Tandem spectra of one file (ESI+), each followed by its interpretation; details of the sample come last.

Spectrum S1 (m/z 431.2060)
98.9842 11
119.0854 55 C9H11+
125.9577 5
132.0700 5
133.0645 46 C9H9O+
134.0677 16
135.0803 100 C9H11O+
161.9472 4
226.1040 4
259.0676 5
278.1049 4
298.1473 5
313.0205 4
339.8749 4
339.9619 5
363.2682 4
418.4136 5
What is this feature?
The ion is C24H31O7+. This scan alone may not settle the call. Confidence 0.95. Eluted at 10.3 min.

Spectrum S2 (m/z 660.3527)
111.9578 3
133.0617 4
135.0803 93 C9H11O+
173.0959 51 C12H13O+
191.1065 100 C12H15O2+
209.1170 84 C12H17O3+
219.9531 4
220.7734 4
251.1148 3
266.0972 3
298.9448 3
325.1794 34 C21H25O3+
475.2469 27 C30H35O5+
493.2581 30 C30H37O6+
522.4673 3
631.0922 4
What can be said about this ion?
[M+NH4]+ of C39H46O8, probably CC(C)(c1ccc(OCC(O)CO)cc1)c1ccc(OCC(O)COc2ccc(C(C)(C)c3ccc(OCC4CO4)cc3)cc2)cc1. Class: Benzene and substituted derivatives. Confidence 0.77. Eluted at 11.7 min.
Possible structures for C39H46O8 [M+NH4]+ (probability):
- 0.77 CC(C)(c1ccc(OCC(O)CO)cc1)c1ccc(OCC(O)COc2ccc(C(C)(C)c3ccc(OCC4CO4)cc3)cc2)cc1
- 0.23 none of these

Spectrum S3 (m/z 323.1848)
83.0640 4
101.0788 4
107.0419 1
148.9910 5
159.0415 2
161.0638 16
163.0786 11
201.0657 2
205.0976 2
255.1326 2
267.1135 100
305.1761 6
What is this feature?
Ion formula probably C18H27O5+. This scan alone may not settle the call. Some main peaks are unassigned, so the spectrum may be mixed. Eluted at 10.6 min.

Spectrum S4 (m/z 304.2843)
97.1012 4 C7H13+
106.0863 29 C4H12NO2+
107.0492 1
111.1168 3 C8H15+
118.0862 12 C5H12NO2+
120.0655 5 C4H10NO3+
121.0688 2
122.0811 8 C4H12NO3+
125.1326 1
197.0597 2
198.1934 1
221.1507 2
233.1509 1
248.1646 1
256.2633 13 C16H34NO+ (loss of CH4O2)
257.2669 2
286.2740 36 C17H36NO2+ (loss of H2O)
304.2845 100 precursor
Identity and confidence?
Tentatively N,N-bis(2-hydroxyethyl)tridecan-1-amine oxide, CCCCCCCCCCCCC[N+]([O-])(CCO)CCO or a related isomer (C17H37NO3, [M+H]+). Confidence 0.68. Eluted at 11.6 min.
Possible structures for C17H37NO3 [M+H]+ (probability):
- 0.68 N,N-bis(2-hydroxyethyl)tridecan-1-amine oxide, CCCCCCCCCCCCC[N+]([O-])(CCO)CCO
- 0.32 none of these

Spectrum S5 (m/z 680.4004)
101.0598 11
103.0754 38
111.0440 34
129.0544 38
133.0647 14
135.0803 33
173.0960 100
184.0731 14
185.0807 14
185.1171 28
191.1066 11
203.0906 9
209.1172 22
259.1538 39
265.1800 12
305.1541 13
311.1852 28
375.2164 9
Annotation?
By mass alone: 135.0803 C9H11O+, 129.0544 C6H9O3+, 111.0440 C6H7O2+, 103.0754 C5H11O2+, 101.0598 C5H9O2+. Ranked ion formulas (unconfirmed): C36H58NO11+, score 0.39. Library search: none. Eluted at 11.8 min.

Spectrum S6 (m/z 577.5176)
95.0855 51 C7H11+
97.1011 22 C7H13+
109.1011 36 C8H13+
111.1169 9 C8H15+
121.1010 21 C9H13+
123.1166 20 C9H15+
133.0646 6 C9H9O+
135.1169 18 C10H15+
137.1324 8 C10H17+
149.0231 70
193.0494 100
194.0526 7
239.2363 10 C16H31O+
249.1478 12 C15H21O3+
265.2523 16 C18H33O+
533.1077 8
559.2873 7
577.5182 71 precursor
What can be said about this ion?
The ion is C37H69O4+. Confidence 1.00. Eluted at 10.5 min.

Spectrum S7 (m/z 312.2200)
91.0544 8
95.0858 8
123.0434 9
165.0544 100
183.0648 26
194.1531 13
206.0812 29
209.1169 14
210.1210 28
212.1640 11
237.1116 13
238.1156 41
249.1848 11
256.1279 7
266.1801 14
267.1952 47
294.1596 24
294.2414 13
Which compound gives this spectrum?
By mass alone: 95.0858 C7H11+, 91.0544 C7H7+. Formula: undetermined. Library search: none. Eluted at 10.5 min.

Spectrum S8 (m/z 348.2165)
122.0811 2
186.1276 9 C13H16N+
187.1353 100 C13H17N+•
202.0971 2
202.1223 4 C13H16NO+
219.1251 1
250.0894 5
252.1062 1
257.1637 1
266.0590 21
284.1758 2
301.2130 2
306.0904 14
330.3001 2
What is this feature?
Ion formula probably C20H30NO4+. This scan alone may not settle the call. Confidence 0.82. Eluted at 10.4 min.

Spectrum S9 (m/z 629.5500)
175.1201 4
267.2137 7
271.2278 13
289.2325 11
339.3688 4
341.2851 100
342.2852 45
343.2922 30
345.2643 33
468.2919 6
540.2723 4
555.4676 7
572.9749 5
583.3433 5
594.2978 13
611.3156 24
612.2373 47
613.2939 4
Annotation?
Ion formula probably C41H73O4+. Some main peaks are unassigned, so the spectrum may be mixed. Eluted at 11.1 min.

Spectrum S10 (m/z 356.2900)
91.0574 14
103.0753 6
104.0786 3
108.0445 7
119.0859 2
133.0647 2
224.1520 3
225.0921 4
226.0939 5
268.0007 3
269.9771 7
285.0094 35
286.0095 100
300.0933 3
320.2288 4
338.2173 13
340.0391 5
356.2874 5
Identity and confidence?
By mass alone: 108.0445 C6H6NO+, 103.0753 C5H11O2+. Formula: undetermined. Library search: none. Eluted at 11.6 min.

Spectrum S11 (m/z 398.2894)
119.0853 100 C9H11+
120.0887 55
133.0645 87 C9H9O+
134.0678 51
161.9300 3
200.1125 4
202.2206 3
225.8675 3
230.8320 3
246.8919 3
258.2708 3
262.2608 4
283.0159 4
336.9897 3
344.2245 3
345.1437 3
394.8708 3
398.2903 3 precursor
Annotation?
Ion formula probably C22H40NO5+. This scan alone may not settle the call. Confidence 0.79. Eluted at 12.0 min.

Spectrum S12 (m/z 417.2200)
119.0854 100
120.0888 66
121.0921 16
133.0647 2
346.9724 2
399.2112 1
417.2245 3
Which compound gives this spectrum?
By mass alone: 119.0854 C9H11+. Ranked ion formulas (unconfirmed): C23H33N2O3S+, score 0.49. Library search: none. Eluted at 12.0 min.

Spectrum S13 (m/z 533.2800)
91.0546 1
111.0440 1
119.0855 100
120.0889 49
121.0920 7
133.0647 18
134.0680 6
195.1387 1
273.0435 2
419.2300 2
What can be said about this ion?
By mass alone: 119.0855 C9H11+. Ranked ion formulas (unconfirmed): C35H37N2O3+, score 0.12. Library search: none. Eluted at 10.6 min.

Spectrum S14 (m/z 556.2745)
99.0804 3
107.0489 1
112.9998 2
119.0856 2
133.0857 4 C6H13O3+
135.0806 3
153.0908 3
155.1063 9 C9H15O2+
171.1015 2
195.1377 9 C12H19O2+
213.0909 2
225.1117 100 C12H17O4+
281.1737 6 C16H25O4+
297.1329 10 C15H21O6+
358.2216 3
395.2054 16 C21H31O7+
462.9497 2
467.2268 6 C24H35O9+ (loss of C3H7NO2)
What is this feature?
Ion formula probably C27H42NO11+. Confidence 0.53. Eluted at 11.6 min.

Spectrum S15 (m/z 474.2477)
95.1187 3
96.9866 3
119.0853 32 C9H11+
133.0645 100 C9H9O+
135.0799 8 C9H11O+
148.0516 10
150.0669 8
151.0751 17 C9H11O2+
168.8973 3
193.0862 6 C11H13O3+
196.2508 3
209.8995 3
211.0262 3
213.9453 3
286.2675 3
385.0161 3
396.9771 3
470.8359 3
Best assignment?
Ion formula probably C26H36NO7+. This scan alone may not settle the call. Confidence 0.74. Eluted at 11.5 min.

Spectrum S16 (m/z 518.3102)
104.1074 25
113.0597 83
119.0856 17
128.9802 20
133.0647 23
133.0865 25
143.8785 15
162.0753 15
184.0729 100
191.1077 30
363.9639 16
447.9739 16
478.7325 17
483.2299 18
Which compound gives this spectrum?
By mass alone: 133.0865 C6H13O3+, 119.0856 C9H11+, 113.0597 C6H9O2+, 104.1074 C5H14NO+. Commonly read as 133.0865 (polyethylene glycol unit), 104.1074 (choline), though other structures fit. Ranked ion formulas (unconfirmed): C29H44NO7+, score 0.36. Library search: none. Eluted at 10.2 min.

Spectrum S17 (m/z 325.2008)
91.0543 15 C7H7+
123.0441 4 C7H7O2+
133.0648 3
133.1010 12 C10H13+
135.0802 3
165.0546 2
181.0495 2
201.0459 2
209.1169 41 C12H17O3+
219.0567 3
233.1409 11
234.1443 2
237.1119 100 C13H17O4+ (loss of C5H12O)
251.1275 3
269.1385 18 C14H21O5+ (loss of C4H8)
293.1745 7 C17H25O4+ (loss of CH4O)
307.1689 7
325.2004 26 precursor
What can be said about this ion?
Likely formula C18H28O5 ([M+H]+, ion C18H29O5+). This scan alone may not settle the call. Confidence 0.75. Eluted at 11.8 min.

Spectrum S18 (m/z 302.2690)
102.0549 2 C4H8NO2+
120.0654 24 C4H10NO3+
197.1898 10 C13H25O+
256.2632 8 C16H34NO+ (loss of CH2O2)
283.1700 1
284.2583 1 C17H34NO2+ (loss of H2O)
287.1792 1
302.2686 100 precursor
Identity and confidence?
Tentatively CCCCCCCCCCCCCNC(C(=O)O)C(C)O or a related isomer (C17H35NO3, [M+H]+). Class: Carboxylic acids and derivatives. Confidence 0.68. Eluted at 11.7 min.
Possible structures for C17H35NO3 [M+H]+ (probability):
- 0.68 CCCCCCCCCCCCCNC(C(=O)O)C(C)O
- 0.05 CCCCCCCCCCCC(C)NC(C(=O)O)C(C)O (in silico)
- 0.27 none of these

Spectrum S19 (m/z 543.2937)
101.0597 4
107.0490 2
111.0439 9 C6H7O2+
119.0855 1
129.0545 4 C6H9O3+
133.0646 1
135.0802 77 C9H11O+
161.0960 2
173.0959 100 C12H13O+
191.1065 2
209.1168 78 C12H17O3+
293.1536 2
Annotation?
Ion formula probably C31H43O8+. Confidence 0.70. Eluted at 11.0 min.

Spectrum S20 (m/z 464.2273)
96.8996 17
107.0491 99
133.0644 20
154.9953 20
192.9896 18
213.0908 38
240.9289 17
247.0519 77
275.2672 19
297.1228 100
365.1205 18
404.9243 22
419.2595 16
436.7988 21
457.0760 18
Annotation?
Ion formula probably C24H34NO8+. This ion alone may not settle the call. Eluted at 10.2 min.

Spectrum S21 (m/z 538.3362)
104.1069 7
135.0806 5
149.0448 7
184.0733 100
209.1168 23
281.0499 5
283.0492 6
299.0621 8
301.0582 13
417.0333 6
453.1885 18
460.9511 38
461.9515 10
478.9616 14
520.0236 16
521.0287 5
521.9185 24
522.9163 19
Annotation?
By mass alone: 135.0806 C9H11O+, 104.1069 C5H14NO+. Formula: undetermined. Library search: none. Eluted at 10.3 min.

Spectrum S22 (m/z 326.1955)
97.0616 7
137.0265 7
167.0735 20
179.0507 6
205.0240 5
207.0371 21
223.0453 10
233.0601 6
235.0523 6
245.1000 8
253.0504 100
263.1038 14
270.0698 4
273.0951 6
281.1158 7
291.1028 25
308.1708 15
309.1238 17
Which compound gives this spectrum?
The ion is C17H28NO5+. This scan alone may not settle the call. Some main peaks are unassigned, so the spectrum may be mixed. Eluted at 11.3 min.

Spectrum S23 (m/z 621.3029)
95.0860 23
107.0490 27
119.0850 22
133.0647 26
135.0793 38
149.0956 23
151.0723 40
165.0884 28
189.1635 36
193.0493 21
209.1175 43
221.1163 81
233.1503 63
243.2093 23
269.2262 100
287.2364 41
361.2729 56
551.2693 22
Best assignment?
By mass alone: 119.0850 C9H11+, 107.0490 C7H7O+, 95.0860 C7H11+. Formula: undetermined. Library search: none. Eluted at 11.1 min.

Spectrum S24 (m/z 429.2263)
98.9842 1
105.0698 2
119.0854 45 C9H11+
133.0647 25 C9H9O+
133.1011 100 C10H13+
147.0803 2
319.2236 4
355.2007 6
Annotation?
Ion formula probably C25H33O6+. This scan alone may not settle the call. Confidence 0.76. Eluted at 11.5 min.

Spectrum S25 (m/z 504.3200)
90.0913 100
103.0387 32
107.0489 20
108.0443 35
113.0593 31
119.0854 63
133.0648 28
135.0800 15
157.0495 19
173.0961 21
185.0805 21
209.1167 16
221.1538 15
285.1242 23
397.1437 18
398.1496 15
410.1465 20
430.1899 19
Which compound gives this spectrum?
By mass alone: 119.0854 C9H11+, 108.0443 C6H6NO+, 103.0387 C4H7O3+, 90.0913 C4H12NO+. Formula: undetermined. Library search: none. Eluted at 10.7 min.

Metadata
Species: Homo sapiens
MS platform: LTQ Orbitrap Velos
Preparation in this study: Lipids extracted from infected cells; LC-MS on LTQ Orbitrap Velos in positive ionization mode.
Dose: MOI 5
Material: cells
Time: 0 h post-infection
Strain: 2B4
Method: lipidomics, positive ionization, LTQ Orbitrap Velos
Treatment: icSARS-CoV delta ORF6 mutant infection
Study: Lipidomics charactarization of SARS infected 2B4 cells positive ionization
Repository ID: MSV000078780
